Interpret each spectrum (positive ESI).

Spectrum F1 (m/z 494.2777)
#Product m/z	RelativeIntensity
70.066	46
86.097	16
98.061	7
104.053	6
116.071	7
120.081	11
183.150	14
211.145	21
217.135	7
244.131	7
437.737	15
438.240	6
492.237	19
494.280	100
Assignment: By mass alone: 116.071 C5H10NO2+, 98.061 C5H8NO+, 86.097 C5H12N+, 70.066 C4H8N+. Commonly read as 86.097 (leucine or isoleucine immonium), 70.066 (proline immonium), though other structures fit. No formula scored well. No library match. Eluted at 5.2 min.

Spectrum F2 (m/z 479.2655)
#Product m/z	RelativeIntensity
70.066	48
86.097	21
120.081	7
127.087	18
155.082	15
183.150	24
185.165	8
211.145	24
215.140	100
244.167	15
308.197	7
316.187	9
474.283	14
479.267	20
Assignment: By mass alone: 127.087 C6H11N2O+, 86.097 C5H12N+, 70.066 C4H8N+. Commonly read as 86.097 (leucine or isoleucine immonium), 70.066 (proline immonium), though other structures fit. No formula scored well. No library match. Eluted at 5.0 min.

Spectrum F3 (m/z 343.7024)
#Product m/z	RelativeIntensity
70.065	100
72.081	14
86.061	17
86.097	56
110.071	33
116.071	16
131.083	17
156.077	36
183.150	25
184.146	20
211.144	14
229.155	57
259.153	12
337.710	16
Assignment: By mass alone: 116.071 C5H10NO2+, 86.097 C5H12N+, 72.081 C4H10N+, 70.065 C4H8N+. Commonly read as 86.097 (leucine or isoleucine immonium), 70.065 (proline immonium), though other structures fit. No formula scored well. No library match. Eluted at 4.7 min.

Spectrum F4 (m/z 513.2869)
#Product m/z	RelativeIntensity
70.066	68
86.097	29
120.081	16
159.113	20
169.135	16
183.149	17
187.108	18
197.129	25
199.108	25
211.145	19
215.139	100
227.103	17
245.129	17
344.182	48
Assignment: By mass alone: 86.097 C5H12N+, 70.066 C4H8N+. Commonly read as 86.097 (leucine or isoleucine immonium), 70.066 (proline immonium), though other structures fit. No formula scored well. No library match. Eluted at 4.7 min.

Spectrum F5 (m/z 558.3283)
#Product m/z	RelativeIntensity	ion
70.065	26	C4H8N+
72.081	4
120.081	3
126.055	5	C6H8NO2+
171.149	5	C9H19N2O+
183.149	2
195.113	3
199.144	3
263.139	56	C14H19N2O3+
264.143	7
296.197	3
360.192	100	C19H26N3O4+
361.195	20
558.328	9	C29H44N5O6+ (precursor)
Assignment: Likely CC(C)C(N)C(=O)NC(C(=O)N1CCCC1C(=O)N1CCCC1C(=O)NC(Cc1ccccc1)C(=O)O)C(C)C or a close isomer (C29H43N5O6, [M+H]+). Estimated probability 0.79. Eluted at 4.6 min.
Chance of each structure for C29H43N5O6 [M+H]+: CC(C)C(N)C(=O)NC(C(=O)N1CCCC1C(=O)N1CCCC1C(=O)NC(Cc1ccccc1)C(=O)O)C(C)C 79%; something else 21%

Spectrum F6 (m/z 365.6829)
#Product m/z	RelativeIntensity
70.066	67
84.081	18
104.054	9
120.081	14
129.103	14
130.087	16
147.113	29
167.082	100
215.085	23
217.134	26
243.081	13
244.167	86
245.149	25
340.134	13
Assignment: By mass alone: 130.087 C6H12NO2+, 129.103 C6H13N2O+, 84.081 C5H10N+, 70.066 C4H8N+. Commonly read as 84.081 (lysine or pipecolate immonium), 70.066 (proline immonium), though other structures fit. No formula scored well. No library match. Eluted at 5.0 min.

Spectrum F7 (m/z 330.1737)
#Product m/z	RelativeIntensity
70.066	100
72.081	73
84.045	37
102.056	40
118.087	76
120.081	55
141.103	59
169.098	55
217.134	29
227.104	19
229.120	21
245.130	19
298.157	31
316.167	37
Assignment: By mass alone: 141.103 C7H13N2O+, 118.087 C5H12NO2+, 102.056 C4H8NO2+, 84.045 C4H6NO+, 72.081 C4H10N+, 70.066 C4H8N+. Commonly read as 84.045 (glutamate or glutamine fragment), 70.066 (proline immonium), though other structures fit. No formula scored well. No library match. Eluted at 5.1 min.

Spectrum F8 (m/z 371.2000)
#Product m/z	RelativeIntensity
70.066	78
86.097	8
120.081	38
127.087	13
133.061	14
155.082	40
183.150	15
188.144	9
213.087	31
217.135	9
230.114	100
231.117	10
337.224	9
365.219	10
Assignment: By mass alone: 127.087 C6H11N2O+, 86.097 C5H12N+, 70.066 C4H8N+. Commonly read as 70.066 (proline immonium), though other structures fit. No formula scored well. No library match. Eluted at 4.9 min.

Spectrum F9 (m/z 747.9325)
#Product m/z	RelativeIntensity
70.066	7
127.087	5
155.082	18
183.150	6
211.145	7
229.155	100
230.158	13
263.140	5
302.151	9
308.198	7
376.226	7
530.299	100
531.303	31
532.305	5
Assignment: By mass alone: 127.087 C6H11N2O+, 70.066 C4H8N+. No formula scored well. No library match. Eluted at 5.2 min.

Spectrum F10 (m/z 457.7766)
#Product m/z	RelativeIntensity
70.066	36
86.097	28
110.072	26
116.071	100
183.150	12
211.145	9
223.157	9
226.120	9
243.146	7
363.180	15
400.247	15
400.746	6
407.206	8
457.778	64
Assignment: By mass alone: 116.071 C5H10NO2+, 86.097 C5H12N+, 70.066 C4H8N+. Commonly read as 86.097 (leucine or isoleucine immonium), 70.066 (proline immonium), though other structures fit. No formula scored well. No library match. Eluted at 5.2 min.

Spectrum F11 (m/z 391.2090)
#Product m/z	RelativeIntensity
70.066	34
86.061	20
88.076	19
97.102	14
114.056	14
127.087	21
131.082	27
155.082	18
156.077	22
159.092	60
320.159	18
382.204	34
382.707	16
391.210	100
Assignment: By mass alone: 127.087 C6H11N2O+, 114.056 C5H8NO2+, 97.102 C7H13+, 88.076 C4H10NO+, 86.061 C4H8NO+, 70.066 C4H8N+. Commonly read as 70.066 (proline immonium), though other structures fit. No formula scored well. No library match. Eluted at 5.1 min.

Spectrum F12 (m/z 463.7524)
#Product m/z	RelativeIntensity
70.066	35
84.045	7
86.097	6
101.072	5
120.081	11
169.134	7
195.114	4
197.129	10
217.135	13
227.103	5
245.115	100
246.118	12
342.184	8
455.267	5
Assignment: By mass alone: 169.134 C9H17N2O+, 86.097 C5H12N+, 84.045 C4H6NO+, 70.066 C4H8N+. Commonly read as 70.066 (proline immonium), though other structures fit. No formula scored well. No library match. Eluted at 5.2 min.

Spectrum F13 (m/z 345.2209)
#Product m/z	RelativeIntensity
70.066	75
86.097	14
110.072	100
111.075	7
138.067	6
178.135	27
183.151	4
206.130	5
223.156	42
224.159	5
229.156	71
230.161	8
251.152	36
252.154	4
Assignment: By mass alone: 86.097 C5H12N+, 70.066 C4H8N+. Commonly read as 70.066 (proline immonium), though other structures fit. No formula scored well. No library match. Eluted at 5.1 min.

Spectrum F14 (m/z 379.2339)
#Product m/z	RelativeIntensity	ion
70.066	32	C4H8N+
84.082	11	C5H10N+
86.097	10	C5H12N+
103.055	8	C8H7+
116.072	7
120.081	100
121.085	9
127.087	8	C6H11N2O+
129.103	22
155.081	5	C7H11N2O2+
215.141	10
305.701	16
379.235	44	C19H31N4O4+ (precursor)
Assignment: C19H31N4O4+; most likely C19H30N4O4 as [M+H]+. No structure assigned. Estimated probability 0.73. Eluted at 5.1 min.
Chance of each structure for C19H30N4O4 [M+H]+: CC(C)C(NC(=O)C(CCCN)NC(=O)C(N)Cc1ccccc1)C(=O)O (in silico) 13%; something else 87%

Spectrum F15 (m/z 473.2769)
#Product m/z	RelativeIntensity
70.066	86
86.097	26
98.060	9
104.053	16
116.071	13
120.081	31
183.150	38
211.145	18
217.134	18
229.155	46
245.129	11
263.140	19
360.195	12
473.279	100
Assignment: By mass alone: 116.071 C5H10NO2+, 86.097 C5H12N+, 70.066 C4H8N+. Commonly read as 86.097 (leucine or isoleucine immonium), 70.066 (proline immonium), though other structures fit. No formula scored well. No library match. Eluted at 5.0 min.

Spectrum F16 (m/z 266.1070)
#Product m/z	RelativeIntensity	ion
70.065	4
120.081	4
134.046	29	C5H4N5+
165.023	12	C6H5N4S+ (piece *c1nc(SC)nc2nc[nH]c12)
167.025	4
182.050	100	C6H8N5S+ (piece *Nc1nc(SC)nc2nc[nH]c12)
183.052	9
184.046	4
194.049	3
205.055	2
248.097	8	C11H14N5S+
266.107	96	C11H16N5OS+ (precursor)
Assignment: Likely CSc1nc(NCC=C(C)CO)c2[nH]cnc2n1 (C11H15N5OS, [M+H]+). Estimated probability 0.73. Eluted at 4.8 min.
Chance of each structure for C11H15N5OS [M+H]+: CSc1nc(NCC=C(C)CO)c2[nH]cnc2n1 73%; something else 27%

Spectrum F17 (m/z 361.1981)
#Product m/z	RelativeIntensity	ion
70.066	65	C4H8N+
72.081	28	C4H10N+
86.061	47	C4H8NO+
99.081	43	C6H11O+
110.072	45
114.056	27	C5H8NO2+
116.071	32	C5H10NO2+
120.081	73
130.065	21	C9H8N+
131.082	73	C5H11N2O2+
132.082	18	C9H10N+
159.092	87	C10H11N2+
312.162	33
361.199	100	C16H29N2O7+ (precursor)
Assignment: Tentative composition C16H29N2O7+. The call may need more than this one scan. Estimated probability 0.58. Eluted at 4.9 min.

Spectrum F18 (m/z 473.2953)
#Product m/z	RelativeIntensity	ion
70.066	39	C4H8N+
86.097	100	C5H12N+
102.055	10	C4H8NO2+
120.082	12
183.150	14
197.128	10	C10H17N2O2+
211.145	10
215.139	38	C10H19N2O3+
231.171	63	C11H23N2O3+
243.134	54	C11H19N2O4+
245.129	20	C14H17N2O2+
353.211	10
356.219	31
471.303	16
Assignment: C22H41N4O7+; most likely C22H40N4O7 as [M+H]+. No structure assigned. Estimated probability 0.71. Eluted at 4.7 min.

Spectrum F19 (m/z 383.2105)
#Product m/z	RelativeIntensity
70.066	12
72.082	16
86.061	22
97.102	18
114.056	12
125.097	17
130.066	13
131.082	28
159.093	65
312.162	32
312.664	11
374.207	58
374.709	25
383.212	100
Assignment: By mass alone: 130.066 C9H8N+, 125.097 C8H13O+, 114.056 C5H8NO2+, 97.102 C7H13+, 86.061 C4H8NO+, 72.082 C4H10N+, 70.066 C4H8N+. Commonly read as 130.066 (indole methylene), 70.066 (proline immonium), though other structures fit. No formula scored well. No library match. Eluted at 5.2 min.

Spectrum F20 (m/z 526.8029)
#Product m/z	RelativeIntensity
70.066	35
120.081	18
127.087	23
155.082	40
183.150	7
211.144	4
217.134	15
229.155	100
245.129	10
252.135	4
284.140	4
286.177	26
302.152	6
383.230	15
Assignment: By mass alone: 127.087 C6H11N2O+, 70.066 C4H8N+. Commonly read as 70.066 (proline immonium), though other structures fit. No formula scored well. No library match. Eluted at 4.9 min.

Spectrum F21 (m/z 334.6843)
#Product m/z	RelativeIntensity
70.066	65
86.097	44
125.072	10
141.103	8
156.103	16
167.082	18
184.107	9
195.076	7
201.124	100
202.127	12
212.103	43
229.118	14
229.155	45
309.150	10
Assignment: By mass alone: 125.072 C6H9N2O+, 86.097 C5H12N+, 70.066 C4H8N+. Commonly read as 86.097 (leucine or isoleucine immonium), 70.066 (proline immonium), though other structures fit. No formula scored well. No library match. Eluted at 4.9 min.

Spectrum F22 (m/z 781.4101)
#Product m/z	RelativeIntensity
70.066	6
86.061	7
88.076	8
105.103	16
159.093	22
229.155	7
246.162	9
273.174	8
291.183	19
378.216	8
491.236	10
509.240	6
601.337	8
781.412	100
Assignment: By mass alone: 105.103 C4H13N2O+, 88.076 C4H10NO+, 86.061 C4H8NO+, 70.066 C4H8N+. Commonly read as 70.066 (proline immonium), though other structures fit. No formula scored well. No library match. Eluted at 5.2 min.

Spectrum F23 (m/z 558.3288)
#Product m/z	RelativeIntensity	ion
70.066	20	C4H8N+
72.081	3
98.061	3
126.055	4	C6H8NO2+
171.150	5	C9H19N2O+
199.145	2
263.140	55	C14H19N2O3+
264.143	8
296.197	2
360.193	100
361.196	20
362.199	2
558.330	8	C29H44N5O6+ (precursor)
Assignment: Likely CC(C)C(N)C(=O)NC(C(=O)N1CCCC1C(=O)N1CCCC1C(=O)NC(Cc1ccccc1)C(=O)O)C(C)C or a close isomer (C29H43N5O6, [M+H]+). Estimated probability 0.79. Eluted at 5.1 min.
Chance of each structure for C29H43N5O6 [M+H]+: CC(C)C(N)C(=O)NC(C(=O)N1CCCC1C(=O)N1CCCC1C(=O)NC(Cc1ccccc1)C(=O)O)C(C)C 79%; something else 21%

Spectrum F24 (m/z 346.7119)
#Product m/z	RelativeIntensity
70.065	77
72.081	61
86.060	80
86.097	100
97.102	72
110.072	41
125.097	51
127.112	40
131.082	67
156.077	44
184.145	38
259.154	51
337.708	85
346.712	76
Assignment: By mass alone: 125.097 C8H13O+, 97.102 C7H13+, 86.097 C5H12N+, 86.060 C4H8NO+, 72.081 C4H10N+, 70.065 C4H8N+. Commonly read as 86.097 (leucine or isoleucine immonium), 70.065 (proline immonium), though other structures fit. No formula scored well. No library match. Eluted at 4.7 min.

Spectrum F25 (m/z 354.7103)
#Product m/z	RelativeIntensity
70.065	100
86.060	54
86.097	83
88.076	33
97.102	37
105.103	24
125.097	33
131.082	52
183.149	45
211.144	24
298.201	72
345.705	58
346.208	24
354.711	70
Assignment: By mass alone: 125.097 C8H13O+, 105.103 C4H13N2O+, 97.102 C7H13+, 88.076 C4H10NO+, 86.097 C5H12N+, 86.060 C4H8NO+, 70.065 C4H8N+. Commonly read as 86.097 (leucine or isoleucine immonium), 70.065 (proline immonium), though other structures fit. No formula scored well. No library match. Eluted at 4.7 min.

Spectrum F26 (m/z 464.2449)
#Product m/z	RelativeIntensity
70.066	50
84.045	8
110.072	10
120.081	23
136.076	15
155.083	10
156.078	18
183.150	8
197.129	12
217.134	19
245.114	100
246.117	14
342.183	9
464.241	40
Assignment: By mass alone: 84.045 C4H6NO+, 70.066 C4H8N+. Commonly read as 70.066 (proline immonium), though other structures fit. No formula scored well. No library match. Eluted at 5.0 min.

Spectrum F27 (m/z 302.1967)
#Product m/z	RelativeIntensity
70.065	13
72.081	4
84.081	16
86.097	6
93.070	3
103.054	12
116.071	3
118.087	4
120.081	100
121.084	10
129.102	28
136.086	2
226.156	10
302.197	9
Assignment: By mass alone: 86.097 C5H12N+, 84.081 C5H10N+, 70.065 C4H8N+. Commonly read as 84.081 (lysine or pipecolate immonium), though other structures fit. Candidate ion formulas, none certain: C15H28NO5+ (score 0.38, explains 70%). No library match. Eluted at 4.7 min.

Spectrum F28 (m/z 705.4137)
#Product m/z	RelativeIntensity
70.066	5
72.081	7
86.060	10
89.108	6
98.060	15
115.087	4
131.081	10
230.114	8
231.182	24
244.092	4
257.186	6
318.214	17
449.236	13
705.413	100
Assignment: By mass alone: 115.087 C5H11N2O+, 98.060 C5H8NO+, 89.108 C4H13N2+, 86.060 C4H8NO+, 72.081 C4H10N+, 70.066 C4H8N+. Commonly read as 70.066 (proline immonium), though other structures fit. No formula scored well. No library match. Eluted at 4.7 min.

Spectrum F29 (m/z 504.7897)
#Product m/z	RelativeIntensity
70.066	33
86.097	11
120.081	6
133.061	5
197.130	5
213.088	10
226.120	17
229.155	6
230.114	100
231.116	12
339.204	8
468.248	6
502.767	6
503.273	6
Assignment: By mass alone: 86.097 C5H12N+, 70.066 C4H8N+. Commonly read as 70.066 (proline immonium), though other structures fit. No formula scored well. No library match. Eluted at 5.1 min.

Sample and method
Species: Burkholderia
MS platform: impact
Preparation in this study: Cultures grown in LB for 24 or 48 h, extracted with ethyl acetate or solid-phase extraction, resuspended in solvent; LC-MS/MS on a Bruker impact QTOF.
Sample: time: 48 h; strain: Burkholderia thailandensis E264; medium: LB; extract: solid-phase extraction
Project: Burkholderia trimethoprim LB
Tags: Burkholderia, Trimethoprim
